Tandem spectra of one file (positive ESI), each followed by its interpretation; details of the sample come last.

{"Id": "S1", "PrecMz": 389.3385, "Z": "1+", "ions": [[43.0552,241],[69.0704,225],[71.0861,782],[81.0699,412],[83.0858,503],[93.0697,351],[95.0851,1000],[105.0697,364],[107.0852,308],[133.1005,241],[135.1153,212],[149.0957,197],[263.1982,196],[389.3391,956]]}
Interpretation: Candidate ion formulas, none certain: C21H45N2O4+ (76% of fragment height); C24H46NaO2+ (89% of fragment height). Fragments with one fitting formula: 133.1005 C10H13+, 107.0852 C8H11+, 105.0697 C8H9+, 95.0851 C7H11+, 93.0697 C7H9+, 83.0858 C6H11+, 81.0699 C6H9+, 71.0861 C5H11+, 69.0704 C5H9+, 43.0552 C3H7+.

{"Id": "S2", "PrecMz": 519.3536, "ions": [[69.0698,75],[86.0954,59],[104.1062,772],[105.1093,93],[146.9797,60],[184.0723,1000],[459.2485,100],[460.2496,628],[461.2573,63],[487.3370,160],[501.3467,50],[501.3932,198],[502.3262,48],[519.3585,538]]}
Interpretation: Fragments with one fitting formula: 104.1062 C5H14NO+, 86.0954 C5H12N+, 69.0698 C5H9+.

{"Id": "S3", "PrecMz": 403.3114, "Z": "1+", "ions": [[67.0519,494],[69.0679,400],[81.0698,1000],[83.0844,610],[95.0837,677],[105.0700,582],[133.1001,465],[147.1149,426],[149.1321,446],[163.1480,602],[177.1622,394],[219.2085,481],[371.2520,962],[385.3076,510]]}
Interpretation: Fragments with one fitting formula: 163.1480 C12H19+, 149.1321 C11H17+, 105.0700 C8H9+, 83.0844 C6H11+, 81.0698 C6H9+.

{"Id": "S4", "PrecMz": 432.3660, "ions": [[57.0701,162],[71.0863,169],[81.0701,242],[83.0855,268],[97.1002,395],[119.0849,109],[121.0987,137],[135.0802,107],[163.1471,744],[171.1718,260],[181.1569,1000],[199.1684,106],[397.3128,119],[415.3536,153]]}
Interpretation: Likely formula C24H46O5 ([M+NH4]+, ion C24H50NO5+). Class: Fatty Acyls.
Structure candidates for C24H46O5 [M+NH4]+, most likely first: 0.06 3-(12-hydroxydodecanoyloxy)dodecanoic acid, CCCCCCCCCC(CC(=O)O)OC(=O)CCCCCCCCCCCO | 0.06 12-(12-hydroxydodecanoyloxy)dodecanoic acid, O=C(O)CCCCCCCCCCCOC(=O)CCCCCCCCCCCO | 0.88 none of these
Peak formulas, by exact mass: m/z 57.0701 C4H9+ | m/z 71.0863 C5H11+ | m/z 81.0701 C6H9+ | m/z 83.0855 C6H11+ | m/z 97.1002 C7H13+ | m/z 119.0849 C9H11+ | m/z 135.0802 C9H11O+ | m/z 163.1471 C12H19+ | m/z 199.1684 C12H23O2+

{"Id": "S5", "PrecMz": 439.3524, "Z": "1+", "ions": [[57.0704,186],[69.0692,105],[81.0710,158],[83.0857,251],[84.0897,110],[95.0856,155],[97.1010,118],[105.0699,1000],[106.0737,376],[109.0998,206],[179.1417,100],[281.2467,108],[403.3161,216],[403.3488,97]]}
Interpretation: Candidate ion formulas, none certain: C25H47N2O4+ (61% of fragment height). Fragments with one fitting formula: 105.0699 C8H9+, 97.1010 C7H13+, 95.0856 C7H11+, 83.0857 C6H11+, 69.0692 C5H9+, 57.0704 C4H9+.

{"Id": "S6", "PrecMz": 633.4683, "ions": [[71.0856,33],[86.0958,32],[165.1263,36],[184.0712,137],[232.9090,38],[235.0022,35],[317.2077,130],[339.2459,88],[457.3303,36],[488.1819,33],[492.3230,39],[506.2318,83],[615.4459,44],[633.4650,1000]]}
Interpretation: Fragments with one fitting formula: 86.0958 C5H12N+, 71.0856 C5H11+.

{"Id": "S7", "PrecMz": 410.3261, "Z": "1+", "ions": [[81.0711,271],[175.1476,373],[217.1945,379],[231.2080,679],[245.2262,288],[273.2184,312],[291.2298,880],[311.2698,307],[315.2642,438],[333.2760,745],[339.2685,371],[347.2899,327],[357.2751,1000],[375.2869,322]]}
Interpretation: Likely formula C24H40O4 ([M+NH4]+, ion C24H44NO4+).
Peak formulas, by exact mass: m/z 175.1476 C13H19+ | m/z 217.1945 C16H25+ | m/z 245.2262 C18H29+ | m/z 291.2298 C19H31O2+ | m/z 333.2760 C22H37O2+ (C2H7NO2 lost) | m/z 339.2685 C24H35O+ (H9NO3 lost) | m/z 375.2869 C24H39O3+ (H2O + NH3 lost)

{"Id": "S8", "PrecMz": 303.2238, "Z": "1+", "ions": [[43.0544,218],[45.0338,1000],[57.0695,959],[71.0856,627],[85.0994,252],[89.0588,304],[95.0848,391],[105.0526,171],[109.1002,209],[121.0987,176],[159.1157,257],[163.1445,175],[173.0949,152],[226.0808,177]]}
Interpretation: Fragments with one fitting formula: 89.0588 C4H9O2+, 71.0856 C5H11+, 57.0695 C4H9+, 45.0338 C2H5O+, 43.0544 C3H7+.

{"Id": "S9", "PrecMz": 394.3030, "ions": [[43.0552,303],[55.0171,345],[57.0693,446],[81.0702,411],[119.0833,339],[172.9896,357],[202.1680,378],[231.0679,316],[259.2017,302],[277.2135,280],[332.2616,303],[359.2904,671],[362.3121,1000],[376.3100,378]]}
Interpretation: Fragments with one fitting formula: 81.0702 C6H9+, 57.0693 C4H9+, 55.0171 C3H3O+, 43.0552 C3H7+.

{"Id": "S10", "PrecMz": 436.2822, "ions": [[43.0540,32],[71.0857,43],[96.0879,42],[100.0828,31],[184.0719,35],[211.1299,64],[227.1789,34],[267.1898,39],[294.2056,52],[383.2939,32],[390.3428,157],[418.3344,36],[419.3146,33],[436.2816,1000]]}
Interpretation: Fragments with one fitting formula: 71.0857 C5H11+, 43.0540 C3H7+.

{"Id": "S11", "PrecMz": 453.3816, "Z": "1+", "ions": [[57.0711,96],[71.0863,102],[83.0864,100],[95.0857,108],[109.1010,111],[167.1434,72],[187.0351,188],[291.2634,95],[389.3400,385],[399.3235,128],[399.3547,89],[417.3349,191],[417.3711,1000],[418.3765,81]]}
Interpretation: Fragments with one fitting formula: 109.1010 C8H13+, 95.0857 C7H11+, 83.0864 C6H11+, 71.0863 C5H11+.

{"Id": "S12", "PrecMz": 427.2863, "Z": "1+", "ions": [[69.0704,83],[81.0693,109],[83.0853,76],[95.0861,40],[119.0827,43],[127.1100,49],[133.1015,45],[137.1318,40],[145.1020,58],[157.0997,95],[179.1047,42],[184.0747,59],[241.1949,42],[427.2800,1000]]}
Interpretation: Fragments with one fitting formula: 145.1020 C11H13+, 137.1318 C10H17+, 133.1015 C10H13+, 95.0861 C7H11+, 83.0853 C6H11+, 81.0693 C6H9+, 69.0704 C5H9+.

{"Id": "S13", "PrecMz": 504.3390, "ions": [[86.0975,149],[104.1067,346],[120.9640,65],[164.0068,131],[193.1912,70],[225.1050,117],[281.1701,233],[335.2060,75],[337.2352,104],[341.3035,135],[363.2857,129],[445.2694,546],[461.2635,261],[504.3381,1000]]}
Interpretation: Fragments with one fitting formula: 104.1067 C5H14NO+, 86.0975 C5H12N+.

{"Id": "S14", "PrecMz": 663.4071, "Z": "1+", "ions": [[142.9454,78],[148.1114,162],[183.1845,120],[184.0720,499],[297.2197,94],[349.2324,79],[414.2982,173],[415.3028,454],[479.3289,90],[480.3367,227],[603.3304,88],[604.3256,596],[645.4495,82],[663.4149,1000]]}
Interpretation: Fragments with one fitting formula: 148.1114 C10H14N+.

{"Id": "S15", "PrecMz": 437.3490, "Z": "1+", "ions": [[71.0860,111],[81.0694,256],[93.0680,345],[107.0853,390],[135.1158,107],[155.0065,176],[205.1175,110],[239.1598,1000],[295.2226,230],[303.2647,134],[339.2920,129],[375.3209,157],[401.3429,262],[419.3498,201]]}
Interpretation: Fragments with one fitting formula: 107.0853 C8H11+, 81.0694 C6H9+, 71.0860 C5H11+.

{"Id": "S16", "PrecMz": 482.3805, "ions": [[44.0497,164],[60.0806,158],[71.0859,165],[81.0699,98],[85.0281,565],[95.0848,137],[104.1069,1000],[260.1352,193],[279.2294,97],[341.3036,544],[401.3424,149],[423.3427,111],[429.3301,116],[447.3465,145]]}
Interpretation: Fragments with one fitting formula: 104.1069 C5H14NO+, 85.0281 C4H5O2+, 81.0699 C6H9+, 71.0859 C5H11+, 60.0806 C3H10N+, 44.0497 C2H6N+.

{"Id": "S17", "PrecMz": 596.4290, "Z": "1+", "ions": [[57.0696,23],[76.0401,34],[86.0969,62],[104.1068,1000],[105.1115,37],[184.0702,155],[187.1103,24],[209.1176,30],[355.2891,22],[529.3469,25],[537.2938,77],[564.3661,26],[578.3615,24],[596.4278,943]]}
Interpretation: Tentative composition C30H63NO8P+. Class: Glycerophospholipids.
Structure candidates, most likely first: 0.24 CCCCCCCCCCCCCCCCOCC(COP(=O)(O)OCC[N+](C)(C)C)OCCCCC(=O)OC as [M]+ | 0.09 CCCCCCCCCCCCCCC(C)C(OP(=O)([O-])OCC[N+](C)(C)C)C(CO)OCCCCC(=O)OC as [M+H]+ | 0.08 CCCCCCCCCCCCCCCCCCCCCC(=O)OCC(COP(=O)(O)OCC[N+](C)(C)C)OO as [M]+ | 0.04 CCCCCCCCCCCCCCCCCCOCC(COP(=O)(O)OCC[N+](C)(C)C)OC(=O)OCCC as [M]+ | 0.04 CCCCCCCCCCCCCCC(C)OCC(COP(=O)(O)OCC[N+](C)(C)C)OCCCCC(=O)OC as [M]+ | 0.51 none of these
Peak formulas, by exact mass: m/z 86.0969 C5H12N+ | m/z 104.1068 C5H14NO+ | m/z 596.4278 C30H63NO8P+ (precursor)

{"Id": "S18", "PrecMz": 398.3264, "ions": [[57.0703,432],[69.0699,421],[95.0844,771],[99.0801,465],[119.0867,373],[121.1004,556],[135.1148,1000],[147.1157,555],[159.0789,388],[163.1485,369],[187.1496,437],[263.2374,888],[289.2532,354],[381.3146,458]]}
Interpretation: Tentative composition C23H44NO4+.
Peak formulas, by exact mass: m/z 57.0703 C4H9+ | m/z 69.0699 C5H9+ | m/z 95.0844 C7H11+ | m/z 99.0801 C6H11O+ | m/z 121.1004 C9H13+ | m/z 147.1157 C11H15+ | m/z 163.1485 C12H19+ | m/z 263.2374 C18H31O+ | m/z 289.2532 C20H33O+

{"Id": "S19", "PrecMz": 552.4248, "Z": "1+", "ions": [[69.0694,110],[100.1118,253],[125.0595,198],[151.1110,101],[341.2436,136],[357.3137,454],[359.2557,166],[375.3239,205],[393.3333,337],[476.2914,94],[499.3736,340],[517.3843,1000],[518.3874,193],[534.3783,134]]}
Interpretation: Tentative composition C32H58NO6+.
Peak formulas, by exact mass: m/z 69.0694 C5H9+ | m/z 100.1118 C6H14N+ | m/z 125.0595 C7H9O2+ | m/z 151.1110 C10H15O+ | m/z 357.3137 C25H41O+ | m/z 375.3239 C25H43O2+ | m/z 393.3333 C25H45O3+ | m/z 517.3843 C32H53O5+ (H2O + NH3 lost)

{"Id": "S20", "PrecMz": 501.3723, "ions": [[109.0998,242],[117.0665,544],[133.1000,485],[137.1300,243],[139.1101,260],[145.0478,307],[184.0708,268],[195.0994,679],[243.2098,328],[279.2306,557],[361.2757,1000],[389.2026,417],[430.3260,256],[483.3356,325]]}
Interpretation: No confident match or formula.

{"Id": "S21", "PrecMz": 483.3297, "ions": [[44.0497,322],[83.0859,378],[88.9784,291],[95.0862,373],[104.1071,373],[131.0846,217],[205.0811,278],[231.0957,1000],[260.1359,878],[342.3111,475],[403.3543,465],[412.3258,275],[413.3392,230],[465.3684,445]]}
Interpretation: Neutral losses: C2H8NO4P to 342.3111. Fragments with one fitting formula: 104.1071 C5H14NO+, 95.0862 C7H11+, 83.0859 C6H11+, 44.0497 C2H6N+.

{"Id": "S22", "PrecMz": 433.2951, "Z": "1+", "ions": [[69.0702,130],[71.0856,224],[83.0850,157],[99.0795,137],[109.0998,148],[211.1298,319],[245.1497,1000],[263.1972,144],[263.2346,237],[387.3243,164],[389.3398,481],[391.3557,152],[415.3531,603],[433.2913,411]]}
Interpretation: Fragments with one fitting formula: 83.0850 C6H11+, 71.0856 C5H11+, 69.0702 C5H9+.

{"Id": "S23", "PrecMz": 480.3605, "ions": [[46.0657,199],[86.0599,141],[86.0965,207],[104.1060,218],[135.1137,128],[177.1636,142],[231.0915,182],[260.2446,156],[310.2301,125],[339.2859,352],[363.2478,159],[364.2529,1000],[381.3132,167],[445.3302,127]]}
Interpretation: Fragments with one fitting formula: 104.1060 C5H14NO+, 86.0965 C5H12N+, 86.0599 C4H8NO+, 46.0657 C2H8N+.

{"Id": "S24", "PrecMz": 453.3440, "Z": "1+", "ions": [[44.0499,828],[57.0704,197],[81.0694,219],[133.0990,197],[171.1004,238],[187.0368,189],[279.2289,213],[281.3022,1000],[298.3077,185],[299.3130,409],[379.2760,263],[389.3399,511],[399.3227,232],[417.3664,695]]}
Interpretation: Neutral losses: HCl to 417.3664. Fragments with one fitting formula: 81.0694 C6H9+, 57.0704 C4H9+, 44.0499 C2H6N+.

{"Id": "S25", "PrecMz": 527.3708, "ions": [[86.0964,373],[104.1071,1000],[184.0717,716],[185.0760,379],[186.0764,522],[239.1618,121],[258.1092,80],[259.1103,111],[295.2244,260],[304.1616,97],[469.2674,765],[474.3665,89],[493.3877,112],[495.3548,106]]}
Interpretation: Fragments with one fitting formula: 104.1071 C5H14NO+, 86.0964 C5H12N+.

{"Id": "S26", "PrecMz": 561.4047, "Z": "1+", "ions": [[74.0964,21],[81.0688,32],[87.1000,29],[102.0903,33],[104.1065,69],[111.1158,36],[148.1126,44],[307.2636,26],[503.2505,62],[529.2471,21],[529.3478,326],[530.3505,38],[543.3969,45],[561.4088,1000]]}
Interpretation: Fragments with one fitting formula: 148.1126 C10H14N+, 111.1158 C8H15+, 104.1065 C5H14NO+, 74.0964 C4H12N+.

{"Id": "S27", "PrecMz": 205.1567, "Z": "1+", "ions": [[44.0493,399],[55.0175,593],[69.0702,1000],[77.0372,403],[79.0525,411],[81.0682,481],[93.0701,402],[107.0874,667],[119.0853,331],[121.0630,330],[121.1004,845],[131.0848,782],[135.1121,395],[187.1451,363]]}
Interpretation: Neutral losses: H2O to 187.1451. Fragments with one fitting formula: 119.0853 C9H11+, 69.0702 C5H9+, 55.0175 C3H3O+.

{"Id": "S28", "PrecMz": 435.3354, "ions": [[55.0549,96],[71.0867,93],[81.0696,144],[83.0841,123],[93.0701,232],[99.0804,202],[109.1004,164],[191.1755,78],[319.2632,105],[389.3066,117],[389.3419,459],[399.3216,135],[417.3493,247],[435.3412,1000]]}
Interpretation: Fragments with one fitting formula: 93.0701 C7H9+, 81.0696 C6H9+, 55.0549 C4H7+.

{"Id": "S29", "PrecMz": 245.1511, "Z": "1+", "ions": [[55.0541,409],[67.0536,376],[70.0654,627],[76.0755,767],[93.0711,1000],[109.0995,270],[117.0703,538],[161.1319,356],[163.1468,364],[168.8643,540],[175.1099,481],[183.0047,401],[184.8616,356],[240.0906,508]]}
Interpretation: Tentative composition C11H21N2O4+. The call may need more than this one scan.

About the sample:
Source: Homo sapiens
Acquired on: 6545 Q-TOF LC/MS
Title: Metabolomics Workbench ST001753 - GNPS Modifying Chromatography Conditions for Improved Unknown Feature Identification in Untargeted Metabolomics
